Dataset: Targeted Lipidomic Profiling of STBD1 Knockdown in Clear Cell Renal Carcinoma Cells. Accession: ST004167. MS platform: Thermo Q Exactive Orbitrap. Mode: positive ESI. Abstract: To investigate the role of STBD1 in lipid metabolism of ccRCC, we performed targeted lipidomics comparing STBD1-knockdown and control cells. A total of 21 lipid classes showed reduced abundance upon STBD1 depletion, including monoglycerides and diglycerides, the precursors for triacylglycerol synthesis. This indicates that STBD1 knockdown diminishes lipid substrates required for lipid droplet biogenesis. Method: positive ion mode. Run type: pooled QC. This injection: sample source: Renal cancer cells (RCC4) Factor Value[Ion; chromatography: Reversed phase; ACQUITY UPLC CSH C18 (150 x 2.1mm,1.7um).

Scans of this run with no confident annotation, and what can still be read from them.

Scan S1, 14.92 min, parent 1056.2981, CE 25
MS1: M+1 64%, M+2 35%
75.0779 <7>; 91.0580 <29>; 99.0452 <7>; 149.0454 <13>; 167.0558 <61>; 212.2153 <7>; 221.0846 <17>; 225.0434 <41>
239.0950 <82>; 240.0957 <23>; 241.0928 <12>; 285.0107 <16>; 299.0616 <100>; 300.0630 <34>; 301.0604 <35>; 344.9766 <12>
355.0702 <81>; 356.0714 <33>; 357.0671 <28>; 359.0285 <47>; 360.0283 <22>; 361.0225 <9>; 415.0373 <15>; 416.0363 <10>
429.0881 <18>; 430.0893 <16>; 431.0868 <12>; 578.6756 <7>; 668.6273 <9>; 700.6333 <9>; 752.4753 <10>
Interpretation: Reads as siloxane background ion. Confidence 0.95.

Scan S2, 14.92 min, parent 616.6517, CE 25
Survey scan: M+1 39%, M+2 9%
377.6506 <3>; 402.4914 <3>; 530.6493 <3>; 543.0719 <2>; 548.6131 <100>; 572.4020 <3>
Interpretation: Reads as inorganic or metal-containing ion. Confidence 0.65.

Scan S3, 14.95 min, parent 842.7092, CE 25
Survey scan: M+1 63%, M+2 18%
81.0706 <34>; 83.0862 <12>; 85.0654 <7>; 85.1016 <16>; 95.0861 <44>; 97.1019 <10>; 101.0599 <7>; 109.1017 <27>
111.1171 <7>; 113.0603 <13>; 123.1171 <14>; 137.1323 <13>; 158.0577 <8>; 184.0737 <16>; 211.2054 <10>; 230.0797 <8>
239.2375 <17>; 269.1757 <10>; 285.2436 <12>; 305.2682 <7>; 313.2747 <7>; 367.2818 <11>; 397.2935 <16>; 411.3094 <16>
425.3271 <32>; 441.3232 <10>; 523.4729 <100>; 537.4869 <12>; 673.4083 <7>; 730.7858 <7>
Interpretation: Fragments with one fitting formula: 123.1171 C9H15+, 113.0603 C6H9O2+, 111.1171 C8H15+, 109.1017 C8H13+, 101.0599 C5H9O2+, 97.1019 C7H13+, 95.0861 C7H11+, 85.1016 C6H13+, 85.0654 C5H9O+, 83.0862 C6H11+, 81.0706 C6H9+.

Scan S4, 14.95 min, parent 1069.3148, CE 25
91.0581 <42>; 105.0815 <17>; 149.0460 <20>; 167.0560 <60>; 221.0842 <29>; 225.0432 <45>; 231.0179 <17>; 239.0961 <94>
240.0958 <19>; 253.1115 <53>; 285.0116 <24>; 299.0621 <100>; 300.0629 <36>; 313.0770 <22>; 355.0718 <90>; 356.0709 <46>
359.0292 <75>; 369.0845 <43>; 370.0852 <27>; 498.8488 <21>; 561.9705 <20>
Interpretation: Reads as siloxane background ion. Confidence 0.95.

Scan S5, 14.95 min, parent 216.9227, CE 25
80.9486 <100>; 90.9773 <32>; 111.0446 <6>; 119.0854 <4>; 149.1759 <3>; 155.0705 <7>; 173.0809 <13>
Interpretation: Reads as salt cluster ion (C2H2O4ClNa4+). Confidence 0.97.

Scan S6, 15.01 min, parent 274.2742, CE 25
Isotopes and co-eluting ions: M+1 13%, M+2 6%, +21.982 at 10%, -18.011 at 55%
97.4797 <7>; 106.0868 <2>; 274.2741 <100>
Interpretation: Best ion formula, uncertain: C16H36NO2+. This scan alone may not settle the call.

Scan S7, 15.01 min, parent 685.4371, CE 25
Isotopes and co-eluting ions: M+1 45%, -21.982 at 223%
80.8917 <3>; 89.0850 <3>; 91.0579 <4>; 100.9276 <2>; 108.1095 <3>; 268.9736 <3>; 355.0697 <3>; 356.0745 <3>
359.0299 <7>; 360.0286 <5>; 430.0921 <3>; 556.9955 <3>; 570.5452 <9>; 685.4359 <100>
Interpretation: Ion formula C42H63NaO4P+; adduct and structure open. Another ion of the same compound would help confirm this.

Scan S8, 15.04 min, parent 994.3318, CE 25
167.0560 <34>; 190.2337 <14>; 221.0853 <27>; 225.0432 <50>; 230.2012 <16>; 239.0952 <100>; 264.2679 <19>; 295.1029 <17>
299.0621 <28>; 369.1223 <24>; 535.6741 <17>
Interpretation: Reads as siloxane background ion. Confidence 0.95.

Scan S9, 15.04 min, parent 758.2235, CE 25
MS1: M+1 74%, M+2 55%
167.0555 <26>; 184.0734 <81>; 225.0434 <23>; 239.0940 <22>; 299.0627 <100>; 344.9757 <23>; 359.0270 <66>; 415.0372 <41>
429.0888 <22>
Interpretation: Reads as siloxane background ion. Confidence 0.95.

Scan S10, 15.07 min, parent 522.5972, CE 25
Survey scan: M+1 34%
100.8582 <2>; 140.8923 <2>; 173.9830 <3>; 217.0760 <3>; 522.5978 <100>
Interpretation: Best ion formula, uncertain: C36H76N+.

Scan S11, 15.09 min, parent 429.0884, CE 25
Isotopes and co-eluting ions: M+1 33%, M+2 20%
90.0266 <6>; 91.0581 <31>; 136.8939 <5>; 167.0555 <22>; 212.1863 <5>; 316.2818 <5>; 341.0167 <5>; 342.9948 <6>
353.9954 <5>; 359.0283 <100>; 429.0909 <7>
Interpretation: Reads as siloxane background ion. Confidence 0.95.

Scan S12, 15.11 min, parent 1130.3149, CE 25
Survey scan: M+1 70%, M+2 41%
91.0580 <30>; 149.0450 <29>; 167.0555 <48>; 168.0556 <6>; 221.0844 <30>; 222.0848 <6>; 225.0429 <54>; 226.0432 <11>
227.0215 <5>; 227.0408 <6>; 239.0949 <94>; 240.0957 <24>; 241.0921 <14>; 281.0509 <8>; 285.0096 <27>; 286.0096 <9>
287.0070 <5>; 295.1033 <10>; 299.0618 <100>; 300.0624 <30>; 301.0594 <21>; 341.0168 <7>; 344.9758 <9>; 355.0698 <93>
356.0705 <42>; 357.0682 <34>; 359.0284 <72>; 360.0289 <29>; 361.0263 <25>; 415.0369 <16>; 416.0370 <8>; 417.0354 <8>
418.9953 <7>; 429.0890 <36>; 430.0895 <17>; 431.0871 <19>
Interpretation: Reads as siloxane background ion. Confidence 0.95.

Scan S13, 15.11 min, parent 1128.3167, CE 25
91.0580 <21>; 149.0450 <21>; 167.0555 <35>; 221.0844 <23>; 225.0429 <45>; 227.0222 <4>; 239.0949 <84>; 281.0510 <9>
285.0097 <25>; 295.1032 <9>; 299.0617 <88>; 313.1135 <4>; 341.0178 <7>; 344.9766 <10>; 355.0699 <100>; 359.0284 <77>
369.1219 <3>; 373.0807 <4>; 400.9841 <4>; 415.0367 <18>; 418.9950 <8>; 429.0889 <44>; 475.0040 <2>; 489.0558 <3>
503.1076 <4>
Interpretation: Reads as siloxane background ion. Confidence 0.95.

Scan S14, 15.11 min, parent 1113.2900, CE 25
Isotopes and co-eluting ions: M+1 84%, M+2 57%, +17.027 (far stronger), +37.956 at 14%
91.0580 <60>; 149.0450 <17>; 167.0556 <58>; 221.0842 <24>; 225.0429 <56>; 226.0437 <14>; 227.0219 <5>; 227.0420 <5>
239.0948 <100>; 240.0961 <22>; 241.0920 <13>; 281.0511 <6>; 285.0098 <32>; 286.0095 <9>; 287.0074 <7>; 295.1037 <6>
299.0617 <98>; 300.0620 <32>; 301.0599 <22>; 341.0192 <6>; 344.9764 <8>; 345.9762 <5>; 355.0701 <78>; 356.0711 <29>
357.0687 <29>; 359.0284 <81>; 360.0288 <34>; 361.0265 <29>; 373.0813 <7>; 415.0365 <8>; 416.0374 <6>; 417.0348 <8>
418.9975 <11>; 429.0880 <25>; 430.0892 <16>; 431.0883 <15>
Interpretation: Reads as siloxane background ion. Confidence 0.95.

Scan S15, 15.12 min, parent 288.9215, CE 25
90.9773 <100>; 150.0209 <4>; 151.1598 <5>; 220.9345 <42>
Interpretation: Reads as inorganic or metal-containing ion. Confidence 0.65.

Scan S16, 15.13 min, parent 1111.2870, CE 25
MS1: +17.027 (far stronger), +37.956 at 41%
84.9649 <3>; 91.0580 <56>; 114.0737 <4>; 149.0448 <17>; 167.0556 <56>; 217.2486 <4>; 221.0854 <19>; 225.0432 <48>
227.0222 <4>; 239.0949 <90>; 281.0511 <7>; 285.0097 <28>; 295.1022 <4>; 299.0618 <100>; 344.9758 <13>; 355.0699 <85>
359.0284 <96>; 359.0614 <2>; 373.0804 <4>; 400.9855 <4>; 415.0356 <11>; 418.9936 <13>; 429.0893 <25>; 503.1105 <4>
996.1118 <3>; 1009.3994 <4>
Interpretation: Reads as siloxane background ion. Confidence 0.95.
